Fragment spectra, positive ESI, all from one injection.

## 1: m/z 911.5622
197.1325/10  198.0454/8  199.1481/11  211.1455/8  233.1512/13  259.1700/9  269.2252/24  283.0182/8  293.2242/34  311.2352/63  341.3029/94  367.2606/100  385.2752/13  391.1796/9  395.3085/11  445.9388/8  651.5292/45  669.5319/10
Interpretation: Ion C49H84O13P+, likely [M+H]+ of C49H83O13P; structure open. Confidence 0.89. tR 1562 s.
Assigned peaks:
- 197.1325: C15H17+
- 199.1481: C15H19+
- 233.1512: C15H21O2+
- 259.1700: C17H23O2+
- 269.2252: C20H29+
- 283.0182: C8H12O9P+
- 341.3029: C21H41O3+
- 385.2752: C25H37O3+

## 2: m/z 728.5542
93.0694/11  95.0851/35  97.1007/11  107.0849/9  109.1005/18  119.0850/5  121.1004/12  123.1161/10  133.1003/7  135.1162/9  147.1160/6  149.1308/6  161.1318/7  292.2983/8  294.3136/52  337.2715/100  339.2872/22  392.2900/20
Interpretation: Tentative composition C41H79NO7P+. This scan alone may not settle the call. Confidence 0.68. tR 3008 s.
Assigned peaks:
- 93.0694: C7H9+
- 95.0851: C7H11+
- 97.1007: C7H13+
- 107.0849: C8H11+
- 109.1005: C8H13+
- 119.0850: C9H11+
- 121.1004: C9H13+
- 123.1161: C9H15+
- 133.1003: C10H13+
- 135.1162: C10H15+
- 147.1160: C11H15+
- 149.1308: C11H17+
- 161.1318: C12H17+
- 292.2983: C20H38N+
- 294.3136: C20H40N+
- 337.2715: C21H37O3+
- 339.2872: C21H39O3+

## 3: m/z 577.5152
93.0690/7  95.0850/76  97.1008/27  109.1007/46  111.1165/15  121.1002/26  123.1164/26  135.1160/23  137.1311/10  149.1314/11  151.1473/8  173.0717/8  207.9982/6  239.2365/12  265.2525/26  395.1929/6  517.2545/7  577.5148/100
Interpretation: The ion is C37H69O4+. This scan alone may not settle the call. Confidence 0.95. tR 5162 s.
Assigned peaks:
- 93.0690: C7H9+
- 95.0850: C7H11+
- 97.1008: C7H13+
- 109.1007: C8H13+
- 111.1165: C8H15+
- 121.1002: C9H13+
- 123.1164: C9H15+
- 135.1160: C10H15+
- 137.1311: C10H17+
- 149.1314: C11H17+
- 151.1473: C11H19+
- 239.2365: C16H31O+
- 265.2525: C18H33O+
- 577.5148: C37H69O4+ (precursor)

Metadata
Organism: Homo sapiens
MS platform: LTQ Orbitrap Velos
Preparation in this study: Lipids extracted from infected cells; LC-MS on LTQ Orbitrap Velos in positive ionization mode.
Run details: material: cells; strain: 2B4; time: 12 h post-infection; method: lipidomics, positive ionization, LTQ Orbitrap Velos; dose: MOI 5; treatment: mock infection
Dataset: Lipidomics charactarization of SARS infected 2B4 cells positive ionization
